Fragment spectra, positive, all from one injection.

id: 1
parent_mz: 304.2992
m/z 304.2992 intensiteit 100.00 C21H38N+ precursor
m/z 212.2364 intensiteit 81.79 C14H30N+ loss of C7H8
m/z 290.1684 intensiteit 9.67
m/z 272.1647 intensiteit 9.09
m/z 201.0781 intensiteit 8.80
m/z 250.9686 intensiteit 8.65
m/z 200.7956 intensiteit 7.48
m/z 262.1774 intensiteit 6.81
m/z 206.9990 intensiteit 6.60
m/z 129.8925 intensiteit 6.16
m/z 228.9882 intensiteit 5.87
m/z 267.0031 intensiteit 5.87
m/z 217.7443 intensiteit 5.43
m/z 191.0033 intensiteit 5.28
m/z 128.0422 intensiteit 5.13
m/z 251.9984 intensiteit 5.13
m/z 258.8581 intensiteit 4.99
m/z 287.1671 intensiteit 4.99
m/z 193.0951 intensiteit 4.84
m/z 189.1432 intensiteit 4.69
m/z 242.1185 intensiteit 4.69
m/z 246.1684 intensiteit 4.69
-> Tentatively Benzododecinium, CCCCCCCCCCCC[N+](C)(C)Cc1ccccc1 or a related isomer (C21H38N, [M]+). Likely class: Benzene and substituted derivatives. Confidence 0.58. tR 35 s. Collision energy 15.
Ranked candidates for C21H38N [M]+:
Benzododecinium, CCCCCCCCCCCC[N+](C)(C)Cc1ccccc1 (0.28)
other (0.72)

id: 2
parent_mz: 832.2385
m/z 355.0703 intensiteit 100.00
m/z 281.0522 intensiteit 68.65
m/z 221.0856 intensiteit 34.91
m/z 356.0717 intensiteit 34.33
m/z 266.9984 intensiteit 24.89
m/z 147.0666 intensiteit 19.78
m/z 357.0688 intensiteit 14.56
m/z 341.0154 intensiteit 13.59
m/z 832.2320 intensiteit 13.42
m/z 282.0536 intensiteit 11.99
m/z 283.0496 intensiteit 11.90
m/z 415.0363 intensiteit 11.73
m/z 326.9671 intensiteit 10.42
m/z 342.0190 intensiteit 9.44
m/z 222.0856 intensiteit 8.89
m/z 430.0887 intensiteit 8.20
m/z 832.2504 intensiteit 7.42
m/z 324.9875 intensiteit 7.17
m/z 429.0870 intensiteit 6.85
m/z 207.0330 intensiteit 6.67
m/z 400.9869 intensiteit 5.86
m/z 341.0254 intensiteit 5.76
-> Low-mass fragments fit 147.0666 C7H7N4+. tR 37 s. Collision energy 15.

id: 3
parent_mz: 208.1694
m/z 208.1696 intensiteit 100.00 C13H22NO+ precursor
m/z 192.1385 intensiteit 72.90 C12H18NO+ loss of CH4
m/z 193.1469 intensiteit 34.40 C12H19NO+•
m/z 178.1235 intensiteit 29.69 C11H16NO+ loss of C2H6
m/z 177.1154 intensiteit 15.61
m/z 176.1071 intensiteit 15.04
m/z 193.1418 intensiteit 14.32
m/z 162.0919 intensiteit 8.97
m/z 194.1478 intensiteit 8.11
m/z 165.1170 intensiteit 6.85
m/z 151.0986 intensiteit 6.03
m/z 122.0596 intensiteit 5.06 C7H8NO+ loss of C6H14
m/z 177.0331 intensiteit 4.10
m/z 148.0775 intensiteit 3.95
m/z 195.1485 intensiteit 3.80
m/z 100.0981 intensiteit 3.50
m/z 206.2325 intensiteit 3.50
m/z 138.9846 intensiteit 3.13
m/z 172.9719 intensiteit 2.98
m/z 189.1654 intensiteit 2.98
m/z 135.1365 intensiteit 2.45
m/z 124.8621 intensiteit 2.44
-> Ion formula probably C13H22NO+. Confidence 0.57. tR 39 s. Collision energy 15.
Ranked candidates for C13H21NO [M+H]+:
CC(C)(C)c1ccc(O)c(C(C)(C)C)n1 (in silico) (0.13)
other (0.87)

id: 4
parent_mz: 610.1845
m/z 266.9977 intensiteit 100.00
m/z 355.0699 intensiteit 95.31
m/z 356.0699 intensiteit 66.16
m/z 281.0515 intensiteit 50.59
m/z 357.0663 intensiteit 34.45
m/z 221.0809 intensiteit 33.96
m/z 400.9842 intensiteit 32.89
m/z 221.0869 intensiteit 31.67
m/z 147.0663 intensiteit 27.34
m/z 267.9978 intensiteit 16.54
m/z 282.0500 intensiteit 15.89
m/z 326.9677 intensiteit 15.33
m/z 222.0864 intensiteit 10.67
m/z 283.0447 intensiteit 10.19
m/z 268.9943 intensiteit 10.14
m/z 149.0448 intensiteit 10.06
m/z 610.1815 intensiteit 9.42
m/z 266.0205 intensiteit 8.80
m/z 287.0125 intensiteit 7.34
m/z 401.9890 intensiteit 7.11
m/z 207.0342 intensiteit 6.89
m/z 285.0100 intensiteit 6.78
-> Low-mass fragments fit 149.0448 C5H9O5+, 147.0663 C7H7N4+. tR 41 s. Collision energy 15.

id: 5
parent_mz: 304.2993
m/z 212.2366 intensiteit 100.00 C14H30N+ loss of C7H8
m/z 304.3012 intensiteit 85.25 C21H38N+ precursor
m/z 177.1535 intensiteit 16.54
m/z 262.1824 intensiteit 11.81
m/z 213.2388 intensiteit 9.01
m/z 250.9629 intensiteit 7.82
m/z 179.9365 intensiteit 7.23
m/z 205.1341 intensiteit 7.09
m/z 229.1478 intensiteit 6.94
m/z 250.9916 intensiteit 6.79
m/z 272.1624 intensiteit 6.79
m/z 290.1743 intensiteit 6.35
m/z 214.2434 intensiteit 5.76
m/z 246.1478 intensiteit 5.60
m/z 267.0007 intensiteit 5.23
m/z 188.1417 intensiteit 4.72
m/z 235.1437 intensiteit 4.43
m/z 252.9457 intensiteit 4.43
m/z 285.0078 intensiteit 4.28
m/z 249.9895 intensiteit 3.99
m/z 212.1563 intensiteit 3.84
m/z 227.0185 intensiteit 3.84
-> Tentatively Benzododecinium, CCCCCCCCCCCC[N+](C)(C)Cc1ccccc1 or a related isomer (C21H38N, [M]+). A better scan would help confirm this. Confidence 0.52. tR 52 s. Collision energy 15.
Ranked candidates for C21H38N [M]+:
Benzododecinium, CCCCCCCCCCCC[N+](C)(C)Cc1ccccc1 (0.52)
other (0.48)

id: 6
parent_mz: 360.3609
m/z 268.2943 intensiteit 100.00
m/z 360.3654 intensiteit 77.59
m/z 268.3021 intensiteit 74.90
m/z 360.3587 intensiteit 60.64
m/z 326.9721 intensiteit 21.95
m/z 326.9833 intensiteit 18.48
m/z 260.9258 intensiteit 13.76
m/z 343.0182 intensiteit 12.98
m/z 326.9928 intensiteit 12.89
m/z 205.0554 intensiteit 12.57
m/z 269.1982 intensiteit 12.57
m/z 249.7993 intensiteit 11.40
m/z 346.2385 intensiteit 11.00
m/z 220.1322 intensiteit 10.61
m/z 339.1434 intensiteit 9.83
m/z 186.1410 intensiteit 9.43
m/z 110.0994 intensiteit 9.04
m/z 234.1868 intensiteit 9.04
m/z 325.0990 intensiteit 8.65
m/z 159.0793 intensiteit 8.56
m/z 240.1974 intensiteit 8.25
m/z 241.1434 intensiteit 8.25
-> Composition C25H46N+; not identified further. A better scan would help confirm this. Some main peaks are unassigned, so the spectrum may be mixed. tR 60 s. Collision energy 15.

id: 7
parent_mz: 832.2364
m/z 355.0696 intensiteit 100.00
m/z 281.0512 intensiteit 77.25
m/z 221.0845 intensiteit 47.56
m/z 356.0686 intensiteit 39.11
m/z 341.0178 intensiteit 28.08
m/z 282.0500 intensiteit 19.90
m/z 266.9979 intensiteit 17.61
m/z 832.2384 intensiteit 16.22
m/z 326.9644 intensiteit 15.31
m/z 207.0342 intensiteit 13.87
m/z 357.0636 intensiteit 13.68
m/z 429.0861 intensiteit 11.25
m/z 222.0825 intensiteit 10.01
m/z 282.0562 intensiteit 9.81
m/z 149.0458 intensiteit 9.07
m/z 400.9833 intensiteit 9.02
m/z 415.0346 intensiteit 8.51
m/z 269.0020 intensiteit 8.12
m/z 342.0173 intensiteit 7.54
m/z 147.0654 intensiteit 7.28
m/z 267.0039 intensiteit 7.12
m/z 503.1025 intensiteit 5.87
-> Low-mass fragments fit 149.0458 C6H5N4O+, 147.0654 C6H11O4+. tR 70 s. Collision energy 15.

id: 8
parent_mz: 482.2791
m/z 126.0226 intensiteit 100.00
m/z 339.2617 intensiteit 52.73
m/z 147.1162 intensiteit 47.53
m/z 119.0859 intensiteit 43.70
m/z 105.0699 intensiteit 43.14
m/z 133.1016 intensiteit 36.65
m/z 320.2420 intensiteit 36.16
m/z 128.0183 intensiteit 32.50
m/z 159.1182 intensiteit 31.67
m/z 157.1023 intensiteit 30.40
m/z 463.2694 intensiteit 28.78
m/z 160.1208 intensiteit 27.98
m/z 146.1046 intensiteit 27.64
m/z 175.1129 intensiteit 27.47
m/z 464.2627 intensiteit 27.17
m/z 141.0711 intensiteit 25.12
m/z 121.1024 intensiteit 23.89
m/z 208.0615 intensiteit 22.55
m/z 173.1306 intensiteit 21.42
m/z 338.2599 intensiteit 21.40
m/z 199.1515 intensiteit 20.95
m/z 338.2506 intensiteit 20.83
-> Low-mass fragments fit 133.1016 C10H13+, 119.0859 C9H11+, 105.0699 C8H9+. tR 141 s. Collision energy 15.

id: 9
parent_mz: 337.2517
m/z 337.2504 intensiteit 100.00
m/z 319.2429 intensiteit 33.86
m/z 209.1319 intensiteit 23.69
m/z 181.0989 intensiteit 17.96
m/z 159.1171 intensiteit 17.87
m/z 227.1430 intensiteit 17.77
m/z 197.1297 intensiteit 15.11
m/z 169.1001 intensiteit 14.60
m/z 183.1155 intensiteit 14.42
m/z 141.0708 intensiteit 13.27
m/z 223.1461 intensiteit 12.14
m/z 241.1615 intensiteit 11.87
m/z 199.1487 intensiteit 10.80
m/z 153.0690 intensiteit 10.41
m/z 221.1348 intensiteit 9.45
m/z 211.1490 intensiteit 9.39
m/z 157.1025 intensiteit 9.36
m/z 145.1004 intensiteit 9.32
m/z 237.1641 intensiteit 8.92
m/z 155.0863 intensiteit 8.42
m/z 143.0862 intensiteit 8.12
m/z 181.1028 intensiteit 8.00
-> Precursor loses H2O to 319.2429. Low-mass fragments fit 159.1171 C12H15+. tR 145 s. Collision energy 15.

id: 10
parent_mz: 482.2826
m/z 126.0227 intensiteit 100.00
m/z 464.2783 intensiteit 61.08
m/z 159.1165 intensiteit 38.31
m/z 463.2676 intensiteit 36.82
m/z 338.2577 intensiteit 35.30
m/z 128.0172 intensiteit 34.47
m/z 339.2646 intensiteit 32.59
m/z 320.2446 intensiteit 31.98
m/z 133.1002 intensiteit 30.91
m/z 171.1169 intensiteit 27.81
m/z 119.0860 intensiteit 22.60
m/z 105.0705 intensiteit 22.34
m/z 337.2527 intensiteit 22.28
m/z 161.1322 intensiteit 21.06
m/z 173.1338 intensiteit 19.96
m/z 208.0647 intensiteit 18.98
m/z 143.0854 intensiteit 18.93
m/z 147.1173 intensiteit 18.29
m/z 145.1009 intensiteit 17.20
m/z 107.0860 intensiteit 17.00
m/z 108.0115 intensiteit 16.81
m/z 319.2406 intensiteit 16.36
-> Low-mass fragments fit 171.1169 C13H15+, 161.1322 C12H17+, 159.1165 C12H15+, 147.1173 C11H15+, 145.1009 C11H13+, 143.0854 C11H11+, 119.0860 C9H11+, 107.0860 C8H11+. tR 158 s. Collision energy 15.

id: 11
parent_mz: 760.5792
m/z 184.0731 intensiteit 100.00 C5H15NO4P+
m/z 185.0770 intensiteit 15.23
m/z 760.5826 intensiteit 11.49 C42H83NO8P+ precursor
m/z 281.0494 intensiteit 11.36
m/z 125.0002 intensiteit 7.65 C2H6O4P+
m/z 147.0666 intensiteit 5.48
m/z 282.0518 intensiteit 5.01
m/z 221.0844 intensiteit 4.89
m/z 283.0540 intensiteit 3.83
m/z 283.0450 intensiteit 3.80
m/z 341.0189 intensiteit 3.71
m/z 207.0309 intensiteit 3.59
m/z 186.0783 intensiteit 2.87
m/z 342.0206 intensiteit 2.71
m/z 417.0368 intensiteit 2.33
m/z 343.0171 intensiteit 2.21
m/z 429.0887 intensiteit 2.03
m/z 149.0444 intensiteit 1.97
m/z 327.9638 intensiteit 1.85
m/z 266.9978 intensiteit 1.81
m/z 343.0108 intensiteit 1.77
m/z 126.0032 intensiteit 1.69
-> Ion C42H83NO8P+, likely [M+H]+ of C42H82NO8P; structure open. Likely class: Glycerophospholipids. Confidence 0.93. tR 158 s. Collision energy 15.

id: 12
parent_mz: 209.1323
m/z 179.0856 intensiteit 100.00 C14H11+ loss of C2H6
m/z 178.0780 intensiteit 67.92
m/z 165.0700 intensiteit 52.83 C13H9+ loss of C3H8
m/z 209.1320 intensiteit 42.07 C16H17+ precursor
m/z 152.0619 intensiteit 20.83 C12H8+•
m/z 166.0770 intensiteit 17.79 C13H10+•
m/z 180.0928 intensiteit 16.28 C14H12+•
m/z 153.0714 intensiteit 15.00
m/z 192.0934 intensiteit 14.71
m/z 193.1047 intensiteit 13.35
m/z 167.0842 intensiteit 13.23
m/z 128.0614 intensiteit 13.21 C10H8+•
m/z 193.0992 intensiteit 11.60
m/z 194.1059 intensiteit 11.05
m/z 194.1105 intensiteit 9.39
m/z 169.1014 intensiteit 9.33 C13H13+ loss of C3H4
m/z 192.1387 intensiteit 9.12
m/z 141.0718 intensiteit 8.72
m/z 129.0711 intensiteit 7.93
m/z 177.0706 intensiteit 7.18
m/z 181.0995 intensiteit 6.71
m/z 155.0843 intensiteit 6.69
-> Ion formula probably C16H17+. The call may need more than this one scan. Confidence 0.81. tR 165 s. Collision energy 15.

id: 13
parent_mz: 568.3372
m/z 184.0738 intensiteit 100.00 C5H15NO4P+
m/z 125.0004 intensiteit 12.05 C2H6O4P+
m/z 185.0767 intensiteit 6.70
m/z 568.3365 intensiteit 3.84 C30H51NO7P+ precursor
m/z 550.3264 intensiteit 1.82
m/z 104.1076 intensiteit 1.70
m/z 166.0624 intensiteit 1.47
-> Tentatively the lipid LPC 22:6 (C30H50NO7P, [M+H]+). Confidence 0.66. tR 171 s. Collision energy 15.

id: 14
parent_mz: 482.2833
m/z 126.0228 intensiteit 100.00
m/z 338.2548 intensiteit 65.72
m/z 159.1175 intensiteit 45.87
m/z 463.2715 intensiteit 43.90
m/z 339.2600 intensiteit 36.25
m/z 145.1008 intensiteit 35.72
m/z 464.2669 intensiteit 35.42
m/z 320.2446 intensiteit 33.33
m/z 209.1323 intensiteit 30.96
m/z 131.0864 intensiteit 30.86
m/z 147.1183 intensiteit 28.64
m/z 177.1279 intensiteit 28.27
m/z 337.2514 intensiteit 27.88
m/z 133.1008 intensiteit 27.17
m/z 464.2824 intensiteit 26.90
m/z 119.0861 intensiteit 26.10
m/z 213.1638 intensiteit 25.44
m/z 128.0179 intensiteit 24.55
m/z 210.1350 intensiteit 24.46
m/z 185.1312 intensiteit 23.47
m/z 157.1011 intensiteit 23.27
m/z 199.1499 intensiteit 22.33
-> Low-mass fragments fit 157.1011 C12H13+, 145.1008 C11H13+, 133.1008 C10H13+. tR 174 s. Collision energy 15.

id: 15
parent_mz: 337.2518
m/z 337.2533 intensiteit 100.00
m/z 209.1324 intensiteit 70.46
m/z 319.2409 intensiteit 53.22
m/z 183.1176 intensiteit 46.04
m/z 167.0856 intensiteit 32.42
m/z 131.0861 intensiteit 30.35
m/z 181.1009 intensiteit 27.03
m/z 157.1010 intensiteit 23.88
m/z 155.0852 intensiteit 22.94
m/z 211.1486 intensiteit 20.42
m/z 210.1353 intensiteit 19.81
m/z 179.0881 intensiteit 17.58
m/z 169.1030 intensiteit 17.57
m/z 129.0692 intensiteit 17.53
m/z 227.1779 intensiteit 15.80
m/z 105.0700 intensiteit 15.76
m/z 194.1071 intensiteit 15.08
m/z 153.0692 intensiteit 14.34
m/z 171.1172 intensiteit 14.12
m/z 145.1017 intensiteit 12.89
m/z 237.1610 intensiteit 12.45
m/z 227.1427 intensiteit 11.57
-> Probably not a sample metabolite as such: calcium adduct ion, CaC18H37N2O+. Confidence 0.56. tR 178 s. Collision energy 15.

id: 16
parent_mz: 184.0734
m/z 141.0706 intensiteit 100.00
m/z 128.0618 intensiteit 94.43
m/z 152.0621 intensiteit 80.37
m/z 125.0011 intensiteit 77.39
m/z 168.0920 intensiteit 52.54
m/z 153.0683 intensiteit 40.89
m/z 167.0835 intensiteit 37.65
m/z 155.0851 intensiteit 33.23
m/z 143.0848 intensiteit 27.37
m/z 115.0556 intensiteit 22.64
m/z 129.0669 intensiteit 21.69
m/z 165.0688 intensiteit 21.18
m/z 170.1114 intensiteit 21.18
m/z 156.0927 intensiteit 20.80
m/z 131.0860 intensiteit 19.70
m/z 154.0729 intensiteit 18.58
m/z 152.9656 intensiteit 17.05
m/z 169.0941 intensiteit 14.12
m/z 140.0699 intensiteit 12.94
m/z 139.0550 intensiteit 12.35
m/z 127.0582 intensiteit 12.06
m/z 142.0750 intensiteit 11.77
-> Composition C5H15NO4P+; not identified further. May be an in-source fragment. Some main peaks are unassigned, so the spectrum may be mixed. tR 179 s. Collision energy 15.

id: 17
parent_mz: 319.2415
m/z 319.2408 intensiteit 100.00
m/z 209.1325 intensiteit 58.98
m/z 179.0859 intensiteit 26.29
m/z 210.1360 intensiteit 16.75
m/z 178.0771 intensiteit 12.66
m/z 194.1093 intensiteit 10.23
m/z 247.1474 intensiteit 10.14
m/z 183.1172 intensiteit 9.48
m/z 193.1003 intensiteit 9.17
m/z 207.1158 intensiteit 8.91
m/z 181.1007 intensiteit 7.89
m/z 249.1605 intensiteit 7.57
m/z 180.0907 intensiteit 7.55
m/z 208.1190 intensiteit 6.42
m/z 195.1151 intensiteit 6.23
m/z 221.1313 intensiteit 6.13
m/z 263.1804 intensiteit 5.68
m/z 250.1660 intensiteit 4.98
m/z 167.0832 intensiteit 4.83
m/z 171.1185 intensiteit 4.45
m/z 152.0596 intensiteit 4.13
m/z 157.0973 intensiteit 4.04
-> Tentative formulas, best first: C24H31+ (score 0.77, explains 40%). If C24H31+: assigned ions: 263.1804 C20H23+, 247.1474 C19H19+, 209.1325 C16H17+, 193.1003 C15H13+, 183.1172 C14H15+, 181.1007 C14H13+, 179.0859 C14H11+. tR 179 s. Collision energy 15.

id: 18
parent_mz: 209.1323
m/z 179.0856 intensiteit 100.00 C14H11+ loss of C2H6
m/z 178.0782 intensiteit 54.39
m/z 165.0699 intensiteit 36.35 C13H9+ loss of C3H8
m/z 209.1337 intensiteit 35.72 C16H17+ precursor
m/z 180.0903 intensiteit 21.45
m/z 194.1112 intensiteit 16.16
m/z 167.0858 intensiteit 15.76 C13H11+ loss of C3H6
m/z 153.0703 intensiteit 13.00 C12H9+ loss of C4H8
m/z 181.1002 intensiteit 12.67
m/z 193.1019 intensiteit 12.49 C15H13+ loss of CH4
m/z 166.0775 intensiteit 12.04 C13H10+•
m/z 152.0613 intensiteit 10.78 C12H8+•
m/z 194.1055 intensiteit 8.09
m/z 193.1438 intensiteit 7.94
m/z 192.1394 intensiteit 7.52
m/z 195.1145 intensiteit 7.01
m/z 115.0558 intensiteit 5.77
m/z 192.1345 intensiteit 5.76
m/z 141.0699 intensiteit 5.72 C11H9+ loss of C5H8
m/z 177.0714 intensiteit 5.65
m/z 192.0919 intensiteit 4.76
m/z 183.1182 intensiteit 4.70
-> Ion formula probably C16H17+. The call may need more than this one scan. Confidence 0.80. tR 181 s. Collision energy 15.

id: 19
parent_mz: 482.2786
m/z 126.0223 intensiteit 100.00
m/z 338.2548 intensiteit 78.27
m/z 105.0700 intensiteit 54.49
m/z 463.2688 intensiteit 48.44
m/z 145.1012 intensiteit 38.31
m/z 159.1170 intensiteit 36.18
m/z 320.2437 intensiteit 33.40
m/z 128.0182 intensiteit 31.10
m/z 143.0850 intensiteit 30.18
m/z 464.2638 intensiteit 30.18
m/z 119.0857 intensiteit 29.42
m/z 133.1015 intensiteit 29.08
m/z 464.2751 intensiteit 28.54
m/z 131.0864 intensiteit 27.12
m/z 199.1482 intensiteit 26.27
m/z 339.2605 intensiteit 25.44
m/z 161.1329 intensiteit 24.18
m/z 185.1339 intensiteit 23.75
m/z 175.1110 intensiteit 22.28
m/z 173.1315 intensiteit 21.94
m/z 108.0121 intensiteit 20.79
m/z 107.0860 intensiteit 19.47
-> Low-mass fragments fit 161.1329 C12H17+, 159.1170 C12H15+, 145.1012 C11H13+, 133.1015 C10H13+, 119.0857 C9H11+, 107.0860 C8H11+, 105.0700 C8H9+. tR 191 s. Collision energy 15.

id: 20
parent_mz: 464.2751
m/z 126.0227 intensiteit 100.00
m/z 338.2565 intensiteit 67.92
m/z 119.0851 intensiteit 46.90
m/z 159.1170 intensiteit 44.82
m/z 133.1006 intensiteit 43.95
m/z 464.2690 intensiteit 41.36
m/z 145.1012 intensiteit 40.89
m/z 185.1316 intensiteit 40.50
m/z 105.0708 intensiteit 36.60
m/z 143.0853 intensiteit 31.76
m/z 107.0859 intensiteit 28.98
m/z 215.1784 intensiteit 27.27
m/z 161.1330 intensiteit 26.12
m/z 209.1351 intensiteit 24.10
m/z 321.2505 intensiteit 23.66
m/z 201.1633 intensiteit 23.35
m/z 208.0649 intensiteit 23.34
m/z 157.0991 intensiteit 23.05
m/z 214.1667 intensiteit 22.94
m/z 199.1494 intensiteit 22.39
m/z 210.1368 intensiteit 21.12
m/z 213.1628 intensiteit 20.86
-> Low-mass fragments fit 159.1170 C12H15+, 145.1012 C11H13+, 143.0853 C11H11+, 119.0851 C9H11+, 107.0859 C8H11+. tR 193 s. Collision energy 15.

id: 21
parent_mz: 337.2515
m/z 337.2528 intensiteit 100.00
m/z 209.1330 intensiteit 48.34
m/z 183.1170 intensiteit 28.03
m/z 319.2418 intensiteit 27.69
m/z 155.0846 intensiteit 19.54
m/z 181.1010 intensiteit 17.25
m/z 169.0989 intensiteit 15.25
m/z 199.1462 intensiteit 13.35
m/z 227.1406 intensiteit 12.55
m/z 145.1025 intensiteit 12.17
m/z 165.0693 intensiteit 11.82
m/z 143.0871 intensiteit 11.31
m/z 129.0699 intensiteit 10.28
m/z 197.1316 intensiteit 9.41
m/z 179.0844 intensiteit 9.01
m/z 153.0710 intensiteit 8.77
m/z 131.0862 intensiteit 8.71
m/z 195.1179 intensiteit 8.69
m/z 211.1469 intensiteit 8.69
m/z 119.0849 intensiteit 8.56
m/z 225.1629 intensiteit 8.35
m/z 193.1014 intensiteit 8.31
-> Probably not a sample metabolite as such: calcium adduct ion, CaC18H37N2O+. Confidence 0.60. tR 193 s. Collision energy 15.

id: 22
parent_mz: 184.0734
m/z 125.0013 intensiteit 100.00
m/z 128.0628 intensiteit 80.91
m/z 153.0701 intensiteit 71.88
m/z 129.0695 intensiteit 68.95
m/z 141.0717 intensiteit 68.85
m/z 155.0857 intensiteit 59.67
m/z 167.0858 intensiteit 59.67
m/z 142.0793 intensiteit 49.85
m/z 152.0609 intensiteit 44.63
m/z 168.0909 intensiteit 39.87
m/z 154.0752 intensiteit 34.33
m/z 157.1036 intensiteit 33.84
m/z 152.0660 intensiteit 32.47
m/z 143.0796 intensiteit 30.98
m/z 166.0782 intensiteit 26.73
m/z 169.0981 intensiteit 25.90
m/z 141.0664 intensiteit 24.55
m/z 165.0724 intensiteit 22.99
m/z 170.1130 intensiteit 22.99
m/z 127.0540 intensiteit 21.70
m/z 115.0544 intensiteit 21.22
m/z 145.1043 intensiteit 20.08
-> Ion formula probably C5H15NO4P+. A better scan would help confirm this. Some main peaks are unassigned, so the spectrum may be mixed. tR 194 s. Collision energy 15.

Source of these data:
Mass spectrometer: Waters SYNAPT G2-S
